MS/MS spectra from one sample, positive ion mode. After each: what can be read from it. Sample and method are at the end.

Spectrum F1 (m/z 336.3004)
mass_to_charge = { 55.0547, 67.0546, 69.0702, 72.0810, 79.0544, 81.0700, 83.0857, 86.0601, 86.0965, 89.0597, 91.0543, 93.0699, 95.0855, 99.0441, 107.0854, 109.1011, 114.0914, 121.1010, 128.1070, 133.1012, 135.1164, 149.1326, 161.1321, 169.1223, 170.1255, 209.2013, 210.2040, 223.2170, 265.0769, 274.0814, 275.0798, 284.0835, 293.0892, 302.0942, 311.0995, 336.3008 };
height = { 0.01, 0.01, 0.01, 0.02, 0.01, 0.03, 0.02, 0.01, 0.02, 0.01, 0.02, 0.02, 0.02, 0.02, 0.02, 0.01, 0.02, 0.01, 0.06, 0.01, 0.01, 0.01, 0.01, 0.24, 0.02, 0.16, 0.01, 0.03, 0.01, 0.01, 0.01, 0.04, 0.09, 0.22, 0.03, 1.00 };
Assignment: Low-mass fragments fit 128.1070 C7H14NO+, 114.0914 C6H12NO+, 109.1011 C8H13+, 107.0854 C8H11+, 99.0441 C5H7O2+, 95.0855 C7H11+, 93.0699 C7H9+, 91.0543 C7H7+, 86.0965 C5H12N+, 86.0601 C4H8NO+, 83.0857 C6H11+, 81.0700 C6H9+, 72.0810 C4H10N+, 69.0702 C5H9+, 67.0546 C5H7+. Formula: undetermined. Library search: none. Observed at 280 s.

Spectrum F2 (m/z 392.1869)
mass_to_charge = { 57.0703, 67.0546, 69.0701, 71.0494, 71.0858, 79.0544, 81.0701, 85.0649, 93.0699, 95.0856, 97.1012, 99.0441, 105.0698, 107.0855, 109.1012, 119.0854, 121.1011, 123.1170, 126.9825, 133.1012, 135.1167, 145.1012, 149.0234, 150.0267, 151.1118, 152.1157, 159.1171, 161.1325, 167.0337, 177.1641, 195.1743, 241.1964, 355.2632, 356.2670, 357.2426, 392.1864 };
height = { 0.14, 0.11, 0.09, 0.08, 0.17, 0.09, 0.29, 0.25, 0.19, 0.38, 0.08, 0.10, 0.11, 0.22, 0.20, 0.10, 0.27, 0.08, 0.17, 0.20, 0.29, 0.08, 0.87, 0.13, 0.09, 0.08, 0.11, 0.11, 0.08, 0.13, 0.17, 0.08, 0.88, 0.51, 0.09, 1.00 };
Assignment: Ion formula probably C19H31NNaO4S+. Another ion of the same compound would help confirm this. Observed at 303 s.
Peak formulas, by exact mass: 57.0703: C4H9+; 67.0546: C5H7+; 69.0701: C5H9+; 71.0494: C4H7O+; 71.0858: C5H11+; 79.0544: C6H7+; 81.0701: C6H9+; 85.0649: C5H9O+; 93.0699: C7H9+; 95.0856: C7H11+; 97.1012: C7H13+; 99.0441: C5H7O2+; 105.0698: C8H9+; 107.0855: C8H11+; 109.1012: C8H13+; 119.0854: C9H11+; 121.1011: C9H13+; 123.1170: C9H15+; 126.9825: C3H4NaO2S+; 135.1167: C10H15+; 145.1012: C11H13+; 149.0234: C8H5O3+; 151.1118: C10H15O+; 159.1171: C12H15+; 161.1325: C12H17+; 167.0337: C8H7O4+; 177.1641: C13H21+; 195.1743: C13H23O+; 392.1864: C19H31NNaO4S+ precursor

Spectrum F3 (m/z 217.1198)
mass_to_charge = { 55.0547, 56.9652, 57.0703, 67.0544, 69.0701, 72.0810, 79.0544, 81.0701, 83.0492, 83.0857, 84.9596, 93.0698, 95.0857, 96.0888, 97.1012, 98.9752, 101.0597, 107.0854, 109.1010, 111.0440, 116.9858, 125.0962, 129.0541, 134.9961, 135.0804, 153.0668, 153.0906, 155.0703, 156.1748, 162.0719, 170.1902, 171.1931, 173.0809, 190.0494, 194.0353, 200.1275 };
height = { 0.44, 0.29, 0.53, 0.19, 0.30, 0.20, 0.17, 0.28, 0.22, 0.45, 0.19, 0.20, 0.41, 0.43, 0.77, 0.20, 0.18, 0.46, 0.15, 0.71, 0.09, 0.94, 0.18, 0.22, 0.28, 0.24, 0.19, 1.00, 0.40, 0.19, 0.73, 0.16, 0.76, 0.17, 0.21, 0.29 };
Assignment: Composition C12H18NaO2+; not identified further. Another ion of the same compound would help confirm this. Observed at 271 s.
Peak formulas, by exact mass: 55.0547: C4H7+; 57.0703: C4H9+; 67.0544: C5H7+; 69.0701: C5H9+; 79.0544: C6H7+; 81.0701: C6H9+; 83.0492: C5H7O+; 83.0857: C6H11+; 93.0698: C7H9+; 95.0857: C7H11+; 97.1012: C7H13+; 101.0597: C5H9O2+; 107.0854: C8H11+; 109.1010: C8H13+; 111.0440: C6H7O2+; 125.0962: C8H13O+ (C4H5NaO lost); 135.0804: C9H11O+ (C3H7NaO lost); 153.0906: C9H13O2+ (C3H5Na lost)

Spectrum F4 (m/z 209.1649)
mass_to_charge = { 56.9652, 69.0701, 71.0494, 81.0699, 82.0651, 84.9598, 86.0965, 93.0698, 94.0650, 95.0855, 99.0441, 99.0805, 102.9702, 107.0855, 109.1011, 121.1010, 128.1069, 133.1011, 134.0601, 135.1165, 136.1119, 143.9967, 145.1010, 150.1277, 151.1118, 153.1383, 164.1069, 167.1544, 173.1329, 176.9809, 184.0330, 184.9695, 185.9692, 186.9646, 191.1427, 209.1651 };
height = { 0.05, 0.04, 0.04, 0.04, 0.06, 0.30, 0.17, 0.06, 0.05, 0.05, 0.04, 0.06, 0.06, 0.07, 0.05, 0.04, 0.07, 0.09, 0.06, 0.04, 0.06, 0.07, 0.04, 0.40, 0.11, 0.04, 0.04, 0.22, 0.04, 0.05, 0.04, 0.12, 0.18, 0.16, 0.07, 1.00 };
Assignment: Ion formula probably C12H21N2O+. Observed at 231 s.
Peak formulas, by exact mass: 69.0701: C5H9+; 71.0494: C4H7O+; 81.0699: C6H9+; 82.0651: C5H8N+; 86.0965: C5H12N+; 93.0698: C7H9+; 94.0650: C6H8N+; 95.0855: C7H11+; 99.0805: C6H11O+; 107.0855: C8H11+; 109.1011: C8H13+; 121.1010: C9H13+ (C3H8N2O lost); 128.1069: C7H14NO+ (C5H7N lost); 135.1165: C10H15+ (C2H6N2O lost); 136.1119: C9H14N+ (C3H7NO lost); 145.1010: C11H13+ (CH8N2O lost); 150.1277: C10H16N+ (C2H5NO lost); 151.1118: C10H15O+ (C2H6N2 lost); 153.1383: C9H17N2+ (C3H4O lost); 164.1069: C10H14NO+ (C2H7N lost); 167.1544: C10H19N2+ (C2H2O lost); 209.1651: C12H21N2O+ precursor

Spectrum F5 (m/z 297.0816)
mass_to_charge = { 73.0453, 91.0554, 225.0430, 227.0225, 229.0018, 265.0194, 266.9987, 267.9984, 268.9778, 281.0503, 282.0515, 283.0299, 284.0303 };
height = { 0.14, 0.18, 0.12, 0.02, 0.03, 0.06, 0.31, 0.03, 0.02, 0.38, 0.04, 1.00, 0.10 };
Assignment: Reads as iron adduct ion (FeC10H25O4S+). Observed at 283 s.

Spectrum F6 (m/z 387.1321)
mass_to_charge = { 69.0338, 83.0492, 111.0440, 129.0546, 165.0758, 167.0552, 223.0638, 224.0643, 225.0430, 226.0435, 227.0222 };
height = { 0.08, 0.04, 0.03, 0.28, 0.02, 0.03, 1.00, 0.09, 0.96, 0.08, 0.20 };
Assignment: Likely siloxane background ion. Observed at 234 s.

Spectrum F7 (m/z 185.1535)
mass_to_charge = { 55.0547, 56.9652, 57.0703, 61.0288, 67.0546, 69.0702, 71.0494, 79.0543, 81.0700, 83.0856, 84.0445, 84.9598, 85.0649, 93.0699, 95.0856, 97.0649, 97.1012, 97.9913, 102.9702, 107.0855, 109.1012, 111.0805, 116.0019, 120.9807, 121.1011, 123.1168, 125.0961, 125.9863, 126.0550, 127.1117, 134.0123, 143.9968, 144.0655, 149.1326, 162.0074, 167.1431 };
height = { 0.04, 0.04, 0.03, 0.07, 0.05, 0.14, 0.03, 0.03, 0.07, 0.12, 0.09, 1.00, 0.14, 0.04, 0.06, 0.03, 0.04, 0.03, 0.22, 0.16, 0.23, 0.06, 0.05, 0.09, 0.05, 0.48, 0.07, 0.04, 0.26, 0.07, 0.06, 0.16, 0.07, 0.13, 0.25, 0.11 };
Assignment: C11H21O2+; most likely C11H20O2 as [M+H]+. No structure assigned. Much of the strong signal is not assigned to this ion. Observed at 245 s.

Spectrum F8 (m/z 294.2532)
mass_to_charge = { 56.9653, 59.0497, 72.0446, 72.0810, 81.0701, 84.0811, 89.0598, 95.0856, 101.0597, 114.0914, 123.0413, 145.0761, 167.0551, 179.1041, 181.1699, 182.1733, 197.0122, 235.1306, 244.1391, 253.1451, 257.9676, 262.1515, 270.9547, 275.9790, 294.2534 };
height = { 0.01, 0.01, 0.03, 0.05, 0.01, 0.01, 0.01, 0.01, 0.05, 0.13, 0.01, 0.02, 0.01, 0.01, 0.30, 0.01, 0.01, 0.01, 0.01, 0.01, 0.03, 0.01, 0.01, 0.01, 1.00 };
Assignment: Low-mass fragments fit 114.0914 C6H12NO+, 72.0810 C4H10N+, 72.0446 C3H6NO+. Tentative formulas, best first: C17H32N3O+ 0.16. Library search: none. Observed at 223 s.

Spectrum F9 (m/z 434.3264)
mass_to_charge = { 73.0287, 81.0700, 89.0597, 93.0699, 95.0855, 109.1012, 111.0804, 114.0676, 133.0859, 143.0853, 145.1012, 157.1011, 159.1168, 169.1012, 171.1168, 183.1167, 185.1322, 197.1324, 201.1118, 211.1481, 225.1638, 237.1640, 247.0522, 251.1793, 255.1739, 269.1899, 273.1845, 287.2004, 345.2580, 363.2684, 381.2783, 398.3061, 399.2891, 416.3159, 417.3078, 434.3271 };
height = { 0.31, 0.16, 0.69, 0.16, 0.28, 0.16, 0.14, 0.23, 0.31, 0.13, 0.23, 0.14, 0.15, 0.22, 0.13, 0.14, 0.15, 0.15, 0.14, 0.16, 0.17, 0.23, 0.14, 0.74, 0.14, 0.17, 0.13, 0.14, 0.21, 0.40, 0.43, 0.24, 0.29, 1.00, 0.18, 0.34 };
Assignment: Composition C26H44NO4+; not identified further. A better scan would help confirm this. Observed at 245 s.
Peak formulas, by exact mass: 73.0287: C3H5O2+; 81.0700: C6H9+; 93.0699: C7H9+; 95.0855: C7H11+; 109.1012: C8H13+; 111.0804: C7H11O+; 143.0853: C11H11+; 145.1012: C11H13+; 157.1011: C12H13+; 159.1168: C12H15+; 169.1012: C13H13+; 171.1168: C13H15+; 183.1167: C14H15+; 185.1322: C14H17+; 197.1324: C15H17+; 201.1118: C10H17O4+; 211.1481: C16H19+; 225.1638: C17H21+; 237.1640: C18H21+; 273.1845: C18H25O2+; 287.2004: C19H27O2+; 345.2580: C26H33+ (H11NO4 lost); 363.2684: C26H35O+ (H9NO3 lost); 381.2783: C26H37O2+ (2 H2O + NH3 lost); 398.3061: C26H40NO2+ (2 H2O lost); 399.2891: C26H39O3+ (H2O + NH3 lost); 416.3159: C26H42NO3+ (H2O lost); 434.3271: C26H44NO4+ precursor

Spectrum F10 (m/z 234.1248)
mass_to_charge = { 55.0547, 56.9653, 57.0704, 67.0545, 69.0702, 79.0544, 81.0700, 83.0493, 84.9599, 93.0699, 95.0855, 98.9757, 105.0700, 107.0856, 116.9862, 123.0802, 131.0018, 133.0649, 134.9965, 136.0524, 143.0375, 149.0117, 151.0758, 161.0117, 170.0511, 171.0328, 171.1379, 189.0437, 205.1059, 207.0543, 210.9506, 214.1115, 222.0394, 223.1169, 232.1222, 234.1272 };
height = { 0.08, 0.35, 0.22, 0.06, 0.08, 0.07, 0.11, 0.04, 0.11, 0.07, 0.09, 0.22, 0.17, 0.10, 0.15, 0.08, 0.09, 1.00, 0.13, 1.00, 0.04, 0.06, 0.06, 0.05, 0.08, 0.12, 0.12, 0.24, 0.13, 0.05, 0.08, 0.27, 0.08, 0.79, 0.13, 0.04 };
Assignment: Low-mass fragments fit 171.1379 C10H19O2+, 151.0758 C9H11O2+, 123.0802 C8H11O+, 107.0856 C8H11+, 105.0700 C8H9+, 95.0855 C7H11+, 93.0699 C7H9+, 81.0700 C6H9+, 79.0544 C6H7+, 69.0702 C5H9+, 67.0545 C5H7+, 57.0704 C4H9+, 55.0547 C4H7+. Formula: undetermined. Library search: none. Observed at 313 s.

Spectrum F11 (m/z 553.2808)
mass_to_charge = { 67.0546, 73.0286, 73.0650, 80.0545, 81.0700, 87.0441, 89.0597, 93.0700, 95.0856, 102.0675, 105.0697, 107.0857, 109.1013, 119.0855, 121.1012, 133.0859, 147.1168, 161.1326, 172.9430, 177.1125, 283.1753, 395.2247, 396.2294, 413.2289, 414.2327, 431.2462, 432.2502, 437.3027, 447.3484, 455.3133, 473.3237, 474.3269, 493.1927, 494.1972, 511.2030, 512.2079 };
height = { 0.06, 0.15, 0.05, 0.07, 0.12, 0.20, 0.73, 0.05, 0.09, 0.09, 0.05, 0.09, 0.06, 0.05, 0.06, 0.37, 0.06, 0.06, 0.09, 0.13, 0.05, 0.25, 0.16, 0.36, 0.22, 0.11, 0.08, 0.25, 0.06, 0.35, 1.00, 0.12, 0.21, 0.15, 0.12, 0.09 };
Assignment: Ion formula probably C27H46NaO8S+. Observed at 255 s.
Peak formulas, by exact mass: 67.0546: C5H7+; 73.0286: C3H5O2+; 73.0650: C4H9O+; 81.0700: C6H9+; 87.0441: C4H7O2+; 93.0700: C7H9+; 95.0856: C7H11+; 105.0697: C8H9+; 107.0857: C8H11+; 109.1013: C8H13+; 119.0855: C9H11+; 121.1012: C9H13+; 147.1168: C11H15+; 161.1326: C12H17+; 283.1753: C12H27O7+; 395.2247: C22H35O4S+; 431.2462: C22H39O6S+; 455.3133: C27H44NaO4+ (H2O4S lost); 473.3237: C27H46NaO5+ (SO3 lost)

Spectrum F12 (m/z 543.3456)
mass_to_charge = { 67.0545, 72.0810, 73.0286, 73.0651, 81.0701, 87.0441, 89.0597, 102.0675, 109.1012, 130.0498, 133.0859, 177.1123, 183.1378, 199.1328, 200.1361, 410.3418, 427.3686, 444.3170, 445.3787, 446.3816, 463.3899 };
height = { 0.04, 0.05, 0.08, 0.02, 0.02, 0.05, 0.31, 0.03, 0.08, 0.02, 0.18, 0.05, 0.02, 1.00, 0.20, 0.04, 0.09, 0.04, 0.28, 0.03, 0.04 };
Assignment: Low-mass fragments fit 109.1012 C8H13+, 89.0597 C4H9O2+, 73.0286 C3H5O2+, 72.0810 C4H10N+. Tentative formulas, best first: C28H51N2O6S+ 0.47. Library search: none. Observed at 253 s.

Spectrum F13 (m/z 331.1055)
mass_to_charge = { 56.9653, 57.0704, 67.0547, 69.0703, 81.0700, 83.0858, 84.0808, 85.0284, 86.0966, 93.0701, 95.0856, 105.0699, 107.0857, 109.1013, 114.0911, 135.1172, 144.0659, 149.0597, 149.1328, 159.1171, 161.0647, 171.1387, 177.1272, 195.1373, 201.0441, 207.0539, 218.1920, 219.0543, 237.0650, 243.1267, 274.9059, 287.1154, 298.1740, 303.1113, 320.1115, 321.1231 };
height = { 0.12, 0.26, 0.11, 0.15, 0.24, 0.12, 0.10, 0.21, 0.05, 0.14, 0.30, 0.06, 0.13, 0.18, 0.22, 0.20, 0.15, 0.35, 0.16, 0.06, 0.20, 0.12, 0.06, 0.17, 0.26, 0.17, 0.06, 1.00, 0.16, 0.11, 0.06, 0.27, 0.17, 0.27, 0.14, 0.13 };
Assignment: Likely metal adduct ion. A better scan would help confirm this. Observed at 305 s.

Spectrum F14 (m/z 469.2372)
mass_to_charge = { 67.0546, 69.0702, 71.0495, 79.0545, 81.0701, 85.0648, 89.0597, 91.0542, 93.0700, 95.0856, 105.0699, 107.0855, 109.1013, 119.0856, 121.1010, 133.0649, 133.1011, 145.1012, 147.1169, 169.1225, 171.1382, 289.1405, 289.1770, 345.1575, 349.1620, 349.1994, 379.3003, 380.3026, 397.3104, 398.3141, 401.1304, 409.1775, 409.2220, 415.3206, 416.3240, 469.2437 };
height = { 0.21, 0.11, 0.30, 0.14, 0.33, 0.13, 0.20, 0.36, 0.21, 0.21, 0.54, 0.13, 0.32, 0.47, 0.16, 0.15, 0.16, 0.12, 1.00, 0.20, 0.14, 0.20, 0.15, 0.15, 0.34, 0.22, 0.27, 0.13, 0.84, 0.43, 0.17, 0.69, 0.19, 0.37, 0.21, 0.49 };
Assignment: Low-mass fragments fit 171.1382 C10H19O2+, 169.1225 C10H17O2+, 147.1169 C11H15+, 145.1012 C11H13+, 121.1010 C9H13+, 119.0856 C9H11+, 109.1013 C8H13+, 107.0855 C8H11+, 105.0699 C8H9+, 95.0856 C7H11+, 93.0700 C7H9+, 91.0542 C7H7+, 89.0597 C4H9O2+, 85.0648 C5H9O+, 81.0701 C6H9+, 79.0545 C6H7+, 71.0495 C4H7O+, 69.0702 C5H9+, 67.0546 C5H7+. Formula: undetermined. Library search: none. Observed at 302 s.

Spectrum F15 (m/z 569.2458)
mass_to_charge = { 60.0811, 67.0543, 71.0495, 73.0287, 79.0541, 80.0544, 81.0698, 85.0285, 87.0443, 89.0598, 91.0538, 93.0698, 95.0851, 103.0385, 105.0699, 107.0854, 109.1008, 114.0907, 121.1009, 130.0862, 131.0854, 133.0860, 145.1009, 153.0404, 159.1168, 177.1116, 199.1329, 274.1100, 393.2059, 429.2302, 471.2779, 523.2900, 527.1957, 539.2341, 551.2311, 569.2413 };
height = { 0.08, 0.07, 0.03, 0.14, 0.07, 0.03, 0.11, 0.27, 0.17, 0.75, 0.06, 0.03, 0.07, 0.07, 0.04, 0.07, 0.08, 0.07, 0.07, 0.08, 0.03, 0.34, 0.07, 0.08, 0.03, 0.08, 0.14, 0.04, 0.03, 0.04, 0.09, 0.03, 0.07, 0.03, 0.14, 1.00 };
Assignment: Low-mass fragments fit 145.1009 C11H13+, 130.0862 C6H12NO2+, 121.1009 C9H13+, 109.1008 C8H13+, 107.0854 C8H11+, 103.0385 C4H7O3+, 95.0851 C7H11+, 91.0538 C7H7+, 89.0598 C4H9O2+, 87.0443 C4H7O2+, 85.0285 C4H5O2+, 81.0698 C6H9+, 79.0541 C6H7+, 73.0287 C3H5O2+, 67.0543 C5H7+, 60.0811 C3H10N+. Formula: undetermined. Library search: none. Observed at 248 s.

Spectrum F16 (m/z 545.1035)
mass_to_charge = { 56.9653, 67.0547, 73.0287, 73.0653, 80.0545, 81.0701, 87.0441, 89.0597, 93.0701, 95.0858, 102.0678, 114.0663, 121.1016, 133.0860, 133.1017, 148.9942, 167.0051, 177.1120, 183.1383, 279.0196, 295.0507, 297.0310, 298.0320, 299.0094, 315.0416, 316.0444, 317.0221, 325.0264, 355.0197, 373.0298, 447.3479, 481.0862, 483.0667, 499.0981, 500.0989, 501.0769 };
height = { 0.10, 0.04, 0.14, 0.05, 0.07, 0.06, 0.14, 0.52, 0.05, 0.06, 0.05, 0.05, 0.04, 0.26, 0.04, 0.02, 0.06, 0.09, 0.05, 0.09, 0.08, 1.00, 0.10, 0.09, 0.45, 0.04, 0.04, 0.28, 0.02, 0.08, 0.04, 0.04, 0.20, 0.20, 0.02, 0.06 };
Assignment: Neutral losses: CH2O2 to 499.0981. Low-mass fragments fit 114.0663 C4H8N3O+, 95.0858 C7H11+, 89.0597 C4H9O2+, 87.0441 C4H7O2+, 81.0701 C6H9+, 73.0653 C4H9O+, 73.0287 C3H5O2+. Formula: undetermined. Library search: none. Observed at 284 s.

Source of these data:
Organism: Homo sapiens
Acquired on: Q Exactive
Study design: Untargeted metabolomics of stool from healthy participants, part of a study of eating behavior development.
Clinical group: healthy
Method: C18 RP-UHPLC, Q Exactive, positive mode
Material: stool
Extract: ethanol-water (9:1)
Study: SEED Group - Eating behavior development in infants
